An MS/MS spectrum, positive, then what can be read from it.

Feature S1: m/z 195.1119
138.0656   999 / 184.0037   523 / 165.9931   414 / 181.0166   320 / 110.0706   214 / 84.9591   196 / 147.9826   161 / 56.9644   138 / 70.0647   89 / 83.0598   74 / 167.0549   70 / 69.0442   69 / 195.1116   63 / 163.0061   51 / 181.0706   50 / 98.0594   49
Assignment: Best ion formula, uncertain: C10H15N2O2+. This spectrum alone may not be enough to confirm it. Much of the strong signal is not assigned to this ion. Elutes at 8.6 min.

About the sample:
Sample origin: Homo sapiens
Acquired on: Orbitrap Fusion Lumos
Study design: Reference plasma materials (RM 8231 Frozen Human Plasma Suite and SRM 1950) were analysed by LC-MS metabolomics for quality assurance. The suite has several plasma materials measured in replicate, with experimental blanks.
Method: C18 HSS T3, positive mode
Group: suite 3 material B
Material: plasma (NIST RM 8231 suite)
Extract: cold ethanol protein precipitation
Project: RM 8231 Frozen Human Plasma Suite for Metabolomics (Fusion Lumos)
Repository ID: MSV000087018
